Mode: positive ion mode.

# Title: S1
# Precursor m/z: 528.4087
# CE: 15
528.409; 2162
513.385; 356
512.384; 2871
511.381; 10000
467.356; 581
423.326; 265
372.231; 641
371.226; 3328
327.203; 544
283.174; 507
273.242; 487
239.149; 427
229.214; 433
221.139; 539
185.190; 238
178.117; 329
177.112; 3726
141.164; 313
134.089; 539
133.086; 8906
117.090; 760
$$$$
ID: C26H58NO9+; most likely C26H54O9 as [M+NH4]+. No structure assigned. Class: Organooxygen compounds. (p = 0.99). RT 87 s.
Peak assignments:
  528.409 = C26H58NO9+ precursor
  467.356 = C24H51O8+ (loss of C2H7NO)
  371.226 = C16H35O9+
  327.203 = C14H31O8+
  273.242 = C16H33O3+
  239.149 = C10H23O6+
  221.139 = C10H21O5+
  177.112 = C8H17O4+
  133.086 = C6H13O3+
  117.090 = C6H13O2+
Ranked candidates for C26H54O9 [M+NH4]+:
  CCCCCCCCCCOCCOCCOCCOCCOCCOCCOCCOCCO: 48%
  CC(C)CCCCCCCOCCOCCOCCOCCOCCOCCOCCOCCO: 5%
  CCCCCC(CCC)COCCOCCOCCOCCOCCOCCOCCOCCO: 4%
  none of these: 43%

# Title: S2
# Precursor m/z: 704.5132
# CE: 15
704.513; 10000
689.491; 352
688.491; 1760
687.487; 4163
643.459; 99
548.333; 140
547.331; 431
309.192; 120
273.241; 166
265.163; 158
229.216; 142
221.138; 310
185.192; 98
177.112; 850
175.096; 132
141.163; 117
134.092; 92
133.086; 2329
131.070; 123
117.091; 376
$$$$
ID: Tentatively CCCCCCCCCCOCCOCCOCCOCCOCCOCCOCCOCCOCCOCCOCCOCCO or a related isomer (C34H70O13, [M+NH4]+). Class: Organooxygen compounds. (p = 0.52). RT 90 s.
Peak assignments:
  704.513 = C34H74NO13+ precursor
  687.487 = C34H71O13+ (loss of NH3)
  547.331 = C24H51O13+
  221.138 = C10H21O5+
  177.112 = C8H17O4+
  133.086 = C6H13O3+
  117.091 = C6H13O2+
Ranked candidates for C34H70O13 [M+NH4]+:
  CCCCCCCCCCOCCOCCOCCOCCOCCOCCOCCOCCOCCOCCOCCOCCO: 44%
  none of these: 56%

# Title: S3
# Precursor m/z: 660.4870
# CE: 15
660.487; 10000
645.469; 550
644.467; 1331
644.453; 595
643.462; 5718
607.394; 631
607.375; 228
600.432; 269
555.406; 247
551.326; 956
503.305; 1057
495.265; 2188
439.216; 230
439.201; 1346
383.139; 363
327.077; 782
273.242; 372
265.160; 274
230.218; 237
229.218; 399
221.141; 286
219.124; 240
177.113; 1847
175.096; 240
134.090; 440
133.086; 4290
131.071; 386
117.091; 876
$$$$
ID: Tentative composition C32H70NO12+. The call may need more than this one scan. (p = 0.81). RT 92 s.
Peak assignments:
  660.487 = C32H70NO12+ precursor
  643.462 = C32H67O12+ (loss of NH3)
  600.432 = C29H62NO11+ (loss of C3H8O)
  503.305 = C22H47O12+
  273.242 = C16H33O3+
  219.124 = C10H19O5+
  177.113 = C8H17O4+
  175.096 = C8H15O4+
  133.086 = C6H13O3+
  131.071 = C6H11O3+
  117.091 = C6H13O2+
Ranked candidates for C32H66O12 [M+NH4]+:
  CCCCCCCCCCOCCOCCOCCOCCOCCOCCOCCOCCOCCOCCOCCO: 35%
  CC(C)CCCCCCCOCCOCCOCCOCCOCCOCCOCCOCCOCCOCCOCCO: 3%
  none of these: 62%

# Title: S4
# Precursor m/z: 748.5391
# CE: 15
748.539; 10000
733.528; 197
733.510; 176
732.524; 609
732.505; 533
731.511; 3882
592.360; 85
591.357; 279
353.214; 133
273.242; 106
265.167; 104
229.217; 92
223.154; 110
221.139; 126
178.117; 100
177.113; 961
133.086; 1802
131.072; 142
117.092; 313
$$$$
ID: The ion is C36H78NO14+. RT 93 s.

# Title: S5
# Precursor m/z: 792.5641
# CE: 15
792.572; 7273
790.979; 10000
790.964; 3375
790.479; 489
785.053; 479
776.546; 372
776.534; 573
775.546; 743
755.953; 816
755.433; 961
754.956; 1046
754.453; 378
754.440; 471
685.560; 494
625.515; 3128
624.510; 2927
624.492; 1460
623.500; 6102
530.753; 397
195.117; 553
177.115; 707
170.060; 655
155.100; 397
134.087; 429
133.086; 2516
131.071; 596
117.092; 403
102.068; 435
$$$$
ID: Tentative composition C42H81NO10P+. What was isolated is the M+2 isotope of that ion. (p = 0.59). RT 96 s.

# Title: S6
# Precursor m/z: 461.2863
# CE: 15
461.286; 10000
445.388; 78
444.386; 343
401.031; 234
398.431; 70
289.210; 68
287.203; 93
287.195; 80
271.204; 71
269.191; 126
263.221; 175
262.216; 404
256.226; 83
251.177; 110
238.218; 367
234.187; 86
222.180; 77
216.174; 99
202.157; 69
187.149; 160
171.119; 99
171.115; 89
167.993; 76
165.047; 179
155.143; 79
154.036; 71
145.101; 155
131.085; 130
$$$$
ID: Low-mass fragments fit 155.143 C10H19O+, 145.101 C11H13+, 131.085 C10H11+. Formula: undetermined. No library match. RT 104 s.

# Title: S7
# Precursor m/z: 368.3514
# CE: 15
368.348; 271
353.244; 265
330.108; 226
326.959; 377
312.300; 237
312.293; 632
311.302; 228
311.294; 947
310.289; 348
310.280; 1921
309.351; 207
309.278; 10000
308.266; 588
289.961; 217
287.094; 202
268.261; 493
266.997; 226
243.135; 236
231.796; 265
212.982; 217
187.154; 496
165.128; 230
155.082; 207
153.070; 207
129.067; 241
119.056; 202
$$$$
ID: Tentative composition C23H46NO2+. A better scan would help confirm this. (p = 0.80). RT 105 s.
Peak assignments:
  311.294 = C20H39O2+ (loss of C3H7N)
  309.278 = C20H37O2+ (loss of C3H9N)

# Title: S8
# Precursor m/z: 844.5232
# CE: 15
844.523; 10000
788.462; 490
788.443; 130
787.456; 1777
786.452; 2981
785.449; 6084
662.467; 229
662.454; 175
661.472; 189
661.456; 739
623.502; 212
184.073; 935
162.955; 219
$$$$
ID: A weak lead: PC 38:6, C46H80NO8P, [M+K]+. Another ion of the same compound would help confirm this. (p = 0.61). RT 110 s.
Peak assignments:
  844.523 = C46H80KNO8P+ precursor
  785.449 = C43H71KO8P+ (loss of C3H9N)
  661.456 = C34H71KO7P+

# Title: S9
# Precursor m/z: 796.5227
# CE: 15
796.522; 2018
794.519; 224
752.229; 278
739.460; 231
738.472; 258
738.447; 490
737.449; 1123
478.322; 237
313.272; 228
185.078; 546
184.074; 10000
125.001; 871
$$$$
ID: Tentative composition C42H80KNO8P+. (p = 0.50). RT 114 s.
Peak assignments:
  796.522 = C42H80KNO8P+ precursor
  738.447 = C38H70KNO8P+ (loss of C4H10)
  737.449 = C39H71KO8P+ (loss of C3H9N)

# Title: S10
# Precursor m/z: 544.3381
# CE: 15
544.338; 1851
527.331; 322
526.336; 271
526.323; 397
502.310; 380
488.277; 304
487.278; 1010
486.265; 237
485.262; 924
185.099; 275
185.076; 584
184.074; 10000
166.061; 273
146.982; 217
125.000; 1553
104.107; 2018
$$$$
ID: C28H51NO7P+; most likely C28H50NO7P as [M+H]+. No structure assigned. Class: Glycerophospholipids. A better scan would help confirm this. (p = 0.90). RT 118 s.
Peak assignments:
  544.338 = C28H51NO7P+ precursor
  184.074 = C5H15NO4P+
  125.000 = C2H6O4P+
  104.107 = C5H14NO+

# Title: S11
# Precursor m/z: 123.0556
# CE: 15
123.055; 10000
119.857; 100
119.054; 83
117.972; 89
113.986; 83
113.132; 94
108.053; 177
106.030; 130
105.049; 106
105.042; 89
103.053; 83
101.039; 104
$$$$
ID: Tentative composition C6H7N2O+. A better scan would help confirm this. RT 120 s.

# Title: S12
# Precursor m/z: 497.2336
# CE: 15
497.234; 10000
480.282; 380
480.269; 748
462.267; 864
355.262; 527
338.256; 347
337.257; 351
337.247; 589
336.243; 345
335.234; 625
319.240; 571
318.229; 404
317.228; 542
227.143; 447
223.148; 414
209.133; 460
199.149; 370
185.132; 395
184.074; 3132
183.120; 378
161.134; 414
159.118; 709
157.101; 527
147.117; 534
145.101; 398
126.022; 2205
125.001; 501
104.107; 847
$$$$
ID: Low-mass fragments fit 159.118 C12H15+, 157.101 C12H13+, 147.117 C11H15+, 145.101 C11H13+, 104.107 C5H14NO+. Formula: undetermined. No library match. RT 125 s.

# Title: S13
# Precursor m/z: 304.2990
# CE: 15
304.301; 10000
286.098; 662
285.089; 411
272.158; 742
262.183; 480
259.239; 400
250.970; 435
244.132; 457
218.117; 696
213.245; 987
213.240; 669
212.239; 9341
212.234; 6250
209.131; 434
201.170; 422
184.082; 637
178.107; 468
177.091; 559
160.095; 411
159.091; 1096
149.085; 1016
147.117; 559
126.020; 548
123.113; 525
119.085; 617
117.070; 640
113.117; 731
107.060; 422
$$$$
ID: Tentative composition C21H38N+. RT 134 s.

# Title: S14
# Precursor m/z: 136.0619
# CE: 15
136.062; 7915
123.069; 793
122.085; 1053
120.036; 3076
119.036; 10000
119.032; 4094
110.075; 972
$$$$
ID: The ion is C5H6N5+. A better scan would help confirm this. (p = 0.98). RT 147 s.
Peak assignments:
  136.062 = C5H6N5+ precursor
  119.036 = C5H3N4+ (loss of NH3)

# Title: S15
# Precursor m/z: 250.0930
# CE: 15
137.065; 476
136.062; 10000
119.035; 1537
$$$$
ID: The ion is C10H12N5O3+. A better scan would help confirm this. (p = 0.98). RT 150 s.
Peak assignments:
  136.062 = C5H6N5+
  119.035 = C5H3N4+
Ranked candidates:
  Adenosine, Nc1ncnc2c1ncn2C1OC(CO)C(O)C1O as [M+H-H2O]+: 30%
  Nc1ncnc2c1ncn2C1OC(CO)=CC1O as [M+H]+: 6%
  5-(6-aminopurin-9-yl)-3-hydroxyoxolane-2-carbaldehyde, Nc1ncnc2c1ncn2C1CC(O)C(C=O)O1 as [M+H]+: 4%
  none of these: 60%

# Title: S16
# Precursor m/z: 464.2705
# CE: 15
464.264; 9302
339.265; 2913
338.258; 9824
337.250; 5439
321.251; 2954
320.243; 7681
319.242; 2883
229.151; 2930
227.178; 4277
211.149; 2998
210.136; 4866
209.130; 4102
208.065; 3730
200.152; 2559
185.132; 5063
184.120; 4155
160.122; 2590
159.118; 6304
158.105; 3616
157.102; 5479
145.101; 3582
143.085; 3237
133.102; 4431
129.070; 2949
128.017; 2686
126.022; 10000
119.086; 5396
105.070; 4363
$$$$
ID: Low-mass fragments fit 157.102 C12H13+, 145.101 C11H13+, 133.102 C10H13+, 129.070 C10H9+, 119.086 C9H11+, 105.070 C8H9+. Formula: undetermined. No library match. RT 163 s.

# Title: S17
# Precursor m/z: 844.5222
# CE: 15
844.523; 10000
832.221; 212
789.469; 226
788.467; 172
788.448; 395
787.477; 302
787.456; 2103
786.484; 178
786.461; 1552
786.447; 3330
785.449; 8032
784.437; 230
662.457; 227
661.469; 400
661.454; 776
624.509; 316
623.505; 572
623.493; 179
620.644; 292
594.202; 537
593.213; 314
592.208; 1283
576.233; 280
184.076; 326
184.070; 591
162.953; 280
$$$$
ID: Likely the lipid PC 38:6 (C46H80NO8P, [M+K]+). Another ion of the same compound would help confirm this. (p = 0.76). RT 169 s.
Peak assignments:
  844.523 = C46H80KNO8P+ precursor
  787.456 = C42H71KNO8P+•
  786.461 = C43H72KO8P+•
  786.447 = C42H70KNO8P+ (loss of C4H10)
  785.449 = C43H71KO8P+ (loss of C3H9N)
  623.505 = C41H67O4+
  184.076 = C12H10NO+

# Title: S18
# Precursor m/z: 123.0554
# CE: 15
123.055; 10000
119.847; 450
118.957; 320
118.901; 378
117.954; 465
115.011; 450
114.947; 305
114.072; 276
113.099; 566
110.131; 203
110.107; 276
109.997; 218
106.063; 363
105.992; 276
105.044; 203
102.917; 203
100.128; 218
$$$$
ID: Tentative composition C6H7N2O+. A better scan would help confirm this. RT 171 s.

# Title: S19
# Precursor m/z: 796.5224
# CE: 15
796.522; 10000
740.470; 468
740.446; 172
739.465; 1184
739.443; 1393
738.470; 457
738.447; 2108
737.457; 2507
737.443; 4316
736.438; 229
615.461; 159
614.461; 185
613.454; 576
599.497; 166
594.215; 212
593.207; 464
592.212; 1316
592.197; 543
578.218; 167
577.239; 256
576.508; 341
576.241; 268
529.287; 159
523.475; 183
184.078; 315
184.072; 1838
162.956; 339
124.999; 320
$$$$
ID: Tentative composition C42H80KNO8P+. Another ion of the same compound would help confirm this. RT 173 s.

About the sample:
Mass spectrometer: Waters SYNAPT G2-S
